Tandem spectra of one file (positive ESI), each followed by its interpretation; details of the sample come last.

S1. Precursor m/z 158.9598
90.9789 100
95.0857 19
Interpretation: Reads as inorganic or metal-containing ion. This scan alone may not settle the call. Retention time: 586 s.

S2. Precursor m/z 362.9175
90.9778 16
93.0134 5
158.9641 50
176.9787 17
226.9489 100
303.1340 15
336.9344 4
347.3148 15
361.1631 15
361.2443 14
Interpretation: Reads as inorganic or metal-containing ion. This scan alone may not settle the call. Retention time: 586 s.

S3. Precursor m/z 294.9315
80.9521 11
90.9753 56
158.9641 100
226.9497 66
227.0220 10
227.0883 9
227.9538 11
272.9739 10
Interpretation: Reads as inorganic or metal-containing ion. Retention time: 587 s.

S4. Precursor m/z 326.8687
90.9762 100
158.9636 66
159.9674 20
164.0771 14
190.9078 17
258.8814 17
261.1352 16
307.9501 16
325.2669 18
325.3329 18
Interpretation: Reads as inorganic or metal-containing ion. This scan alone may not settle the call. Retention time: 592 s.

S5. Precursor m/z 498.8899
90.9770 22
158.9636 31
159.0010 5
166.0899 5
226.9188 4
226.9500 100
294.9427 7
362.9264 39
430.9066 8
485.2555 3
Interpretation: Reads as inorganic or metal-containing ion. Retention time: 597 s.

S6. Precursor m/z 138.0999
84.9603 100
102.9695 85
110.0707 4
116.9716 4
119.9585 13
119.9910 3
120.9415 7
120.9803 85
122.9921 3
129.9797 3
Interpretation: Reads as inorganic or metal-containing ion. Retention time: 598 s.

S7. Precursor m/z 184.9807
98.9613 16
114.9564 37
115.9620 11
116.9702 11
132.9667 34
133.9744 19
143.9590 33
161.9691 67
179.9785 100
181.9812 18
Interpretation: Reads as inorganic or metal-containing ion. Retention time: 598 s.

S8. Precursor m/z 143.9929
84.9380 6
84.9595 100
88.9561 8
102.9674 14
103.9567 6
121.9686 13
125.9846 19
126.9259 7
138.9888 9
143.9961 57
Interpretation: Reads as inorganic or metal-containing ion. Retention time: 599 s.

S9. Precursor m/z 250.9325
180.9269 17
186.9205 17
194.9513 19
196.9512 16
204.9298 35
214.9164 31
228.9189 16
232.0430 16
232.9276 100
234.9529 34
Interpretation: Reads as inorganic or metal-containing ion. This scan alone may not settle the call. Retention time: 599 s.

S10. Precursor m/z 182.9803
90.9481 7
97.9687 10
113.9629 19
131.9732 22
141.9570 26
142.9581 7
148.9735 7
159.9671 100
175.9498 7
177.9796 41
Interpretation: Reads as inorganic or metal-containing ion. Retention time: 601 s.

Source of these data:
Organism or sample type: Homo sapiens
Mass spectrometer: maXis
Preparation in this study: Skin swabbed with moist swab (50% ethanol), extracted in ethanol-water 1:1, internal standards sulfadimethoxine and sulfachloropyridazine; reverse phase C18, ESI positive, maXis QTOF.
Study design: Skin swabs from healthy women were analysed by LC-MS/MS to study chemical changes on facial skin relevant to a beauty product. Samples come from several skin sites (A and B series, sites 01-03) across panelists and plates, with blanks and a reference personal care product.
Sample metadata: material: facial skin swab; extract: ethanol-water 1:1; method: C18 reverse phase, ESI positive, maXis; clinical group: healthy
Project: Shiseido skin samples
